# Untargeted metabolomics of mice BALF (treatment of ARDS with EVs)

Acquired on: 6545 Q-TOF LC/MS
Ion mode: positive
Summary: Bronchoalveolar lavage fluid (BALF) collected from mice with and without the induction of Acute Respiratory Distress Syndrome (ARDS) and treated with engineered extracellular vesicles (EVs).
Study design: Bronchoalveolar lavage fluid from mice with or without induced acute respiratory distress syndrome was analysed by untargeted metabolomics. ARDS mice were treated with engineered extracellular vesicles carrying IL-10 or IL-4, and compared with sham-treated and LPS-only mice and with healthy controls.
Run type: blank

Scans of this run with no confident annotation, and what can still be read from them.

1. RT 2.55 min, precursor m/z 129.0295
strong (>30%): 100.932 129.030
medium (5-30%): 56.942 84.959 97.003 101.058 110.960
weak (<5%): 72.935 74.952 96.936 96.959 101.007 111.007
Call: Likely inorganic or metal-containing ion.

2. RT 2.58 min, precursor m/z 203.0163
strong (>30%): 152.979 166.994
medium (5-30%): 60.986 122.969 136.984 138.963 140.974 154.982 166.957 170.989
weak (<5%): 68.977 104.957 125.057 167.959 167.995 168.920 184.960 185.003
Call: Likely inorganic or metal-containing ion.

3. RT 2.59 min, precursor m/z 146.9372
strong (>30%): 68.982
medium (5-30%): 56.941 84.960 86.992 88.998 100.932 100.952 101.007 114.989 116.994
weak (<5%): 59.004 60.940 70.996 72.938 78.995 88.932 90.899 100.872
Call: Likely inorganic or metal-containing ion.

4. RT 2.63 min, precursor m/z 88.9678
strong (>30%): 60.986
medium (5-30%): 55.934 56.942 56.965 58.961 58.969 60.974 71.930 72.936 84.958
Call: Likely inorganic or metal-containing ion.

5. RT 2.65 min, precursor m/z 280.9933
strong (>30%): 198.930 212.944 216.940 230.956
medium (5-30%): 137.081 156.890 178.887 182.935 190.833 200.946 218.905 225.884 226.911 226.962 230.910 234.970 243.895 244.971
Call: Likely inorganic or metal-containing ion.

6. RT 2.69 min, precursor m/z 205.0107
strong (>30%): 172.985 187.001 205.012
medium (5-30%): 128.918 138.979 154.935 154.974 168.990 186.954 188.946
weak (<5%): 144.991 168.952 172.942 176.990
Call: Formula candidates: C3H10O8P+ (55% of fragment height). If right, neutral C3H9O8P, [M+H]+. If C3H10O8P+: fragment formulas: 187.001 C3H8O7P+, 172.985 C2H6O7P+, 168.990 C3H6O6P+, 154.974 C2H4O6P+, 138.979 C2H4O5P+. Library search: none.

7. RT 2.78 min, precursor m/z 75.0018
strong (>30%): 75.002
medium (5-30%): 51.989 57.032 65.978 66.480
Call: Likely inorganic or metal-containing ion. A better scan would help confirm this.

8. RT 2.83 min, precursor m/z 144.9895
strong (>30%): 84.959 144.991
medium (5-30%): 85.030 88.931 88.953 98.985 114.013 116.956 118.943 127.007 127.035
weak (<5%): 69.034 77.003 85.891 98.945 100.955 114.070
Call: Mass differences fit CH2O2 to 98.985. No confident formula. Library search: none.

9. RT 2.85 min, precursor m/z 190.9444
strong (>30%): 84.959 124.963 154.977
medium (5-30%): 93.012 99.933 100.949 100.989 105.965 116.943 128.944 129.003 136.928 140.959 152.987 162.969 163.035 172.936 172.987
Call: Likely inorganic or metal-containing ion.

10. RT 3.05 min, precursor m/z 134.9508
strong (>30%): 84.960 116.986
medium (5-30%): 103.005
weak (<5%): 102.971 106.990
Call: Likely inorganic or metal-containing ion.

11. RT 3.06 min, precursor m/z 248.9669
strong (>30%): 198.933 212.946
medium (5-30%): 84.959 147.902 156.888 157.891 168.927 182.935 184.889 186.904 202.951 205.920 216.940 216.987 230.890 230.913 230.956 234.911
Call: Likely inorganic or metal-containing ion. A better scan would help confirm this.

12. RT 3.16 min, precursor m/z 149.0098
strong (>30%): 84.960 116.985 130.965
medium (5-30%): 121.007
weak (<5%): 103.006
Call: Likely inorganic or metal-containing ion.

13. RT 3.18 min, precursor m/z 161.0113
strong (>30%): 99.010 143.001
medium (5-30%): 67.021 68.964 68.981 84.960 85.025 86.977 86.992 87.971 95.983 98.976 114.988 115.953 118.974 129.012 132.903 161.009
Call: Mass differences fit H2O to 143.001, C2H7N to 115.953. Formula candidates: C4H6N2O3P+ (31% of fragment height). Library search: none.

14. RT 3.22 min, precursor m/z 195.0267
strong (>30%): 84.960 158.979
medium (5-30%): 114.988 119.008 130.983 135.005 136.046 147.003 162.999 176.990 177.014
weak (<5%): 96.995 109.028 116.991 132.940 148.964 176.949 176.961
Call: Likely inorganic or metal-containing ion.

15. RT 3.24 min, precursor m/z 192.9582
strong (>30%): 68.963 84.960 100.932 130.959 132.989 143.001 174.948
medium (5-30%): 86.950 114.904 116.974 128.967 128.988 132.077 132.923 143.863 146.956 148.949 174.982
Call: Mass differences fit H2O to 174.948. No confident formula. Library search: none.

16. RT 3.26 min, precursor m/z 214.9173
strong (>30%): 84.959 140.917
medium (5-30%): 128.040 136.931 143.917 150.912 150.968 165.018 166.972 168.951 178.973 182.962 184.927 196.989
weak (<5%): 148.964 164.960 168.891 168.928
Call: Likely inorganic or metal-containing ion.

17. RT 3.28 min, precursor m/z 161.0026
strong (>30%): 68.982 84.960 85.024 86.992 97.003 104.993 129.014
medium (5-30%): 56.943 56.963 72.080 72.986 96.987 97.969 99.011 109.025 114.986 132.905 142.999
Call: Mass differences fit CH2O2 + H2O to 96.987. No confident formula. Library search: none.

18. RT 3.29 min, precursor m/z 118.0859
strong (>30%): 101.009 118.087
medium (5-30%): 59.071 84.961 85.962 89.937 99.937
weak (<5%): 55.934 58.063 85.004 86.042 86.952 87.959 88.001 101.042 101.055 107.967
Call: Best ion formula, uncertain: C5H12NO2+.

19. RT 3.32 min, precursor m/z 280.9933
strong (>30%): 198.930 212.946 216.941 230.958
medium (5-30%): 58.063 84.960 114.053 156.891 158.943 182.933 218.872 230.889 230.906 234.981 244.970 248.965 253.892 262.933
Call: Likely inorganic or metal-containing ion.

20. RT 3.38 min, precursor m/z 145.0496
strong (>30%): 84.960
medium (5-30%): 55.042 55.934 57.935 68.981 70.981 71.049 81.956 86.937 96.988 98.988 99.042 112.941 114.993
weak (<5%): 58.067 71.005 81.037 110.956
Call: Best ion formula, uncertain: C6H9O4+. Some main peaks are unassigned, so the spectrum may be mixed.

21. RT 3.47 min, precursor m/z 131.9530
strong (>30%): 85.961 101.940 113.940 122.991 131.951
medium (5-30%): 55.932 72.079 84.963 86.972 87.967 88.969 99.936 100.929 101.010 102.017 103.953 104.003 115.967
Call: Likely inorganic or metal-containing ion.

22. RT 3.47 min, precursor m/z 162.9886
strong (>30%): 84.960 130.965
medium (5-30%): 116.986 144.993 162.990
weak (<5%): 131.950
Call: Likely inorganic or metal-containing ion.

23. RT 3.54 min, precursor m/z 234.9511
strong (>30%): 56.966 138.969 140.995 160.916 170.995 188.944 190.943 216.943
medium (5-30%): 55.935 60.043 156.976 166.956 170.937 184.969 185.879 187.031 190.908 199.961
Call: Mass differences fit CH2O2 to 188.944. No confident formula. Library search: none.

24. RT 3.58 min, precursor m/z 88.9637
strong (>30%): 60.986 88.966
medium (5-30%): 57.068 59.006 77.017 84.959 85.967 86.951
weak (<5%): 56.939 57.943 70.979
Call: Likely inorganic or metal-containing ion.

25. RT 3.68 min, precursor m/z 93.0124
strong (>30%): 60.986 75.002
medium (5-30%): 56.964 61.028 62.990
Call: Likely formula CH4N2OS ([M+H]+, ion CH5N2OS+).
Chance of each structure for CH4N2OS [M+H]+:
- hydroxythiourea, NC(=S)NO: 0.11
- diazenyl-methyl-oxidosulfanium, C[S+]([O-])N=N: 0.07
- hydroxy (1E)-N-aminomethanimidothioate, NN=CSO: 0.04
- hydroxy carbamimidothioate, N=C(N)SO: 0.03
- methoxysulfanyldiazene, COSN=N: 0.03
- none of these: 0.72
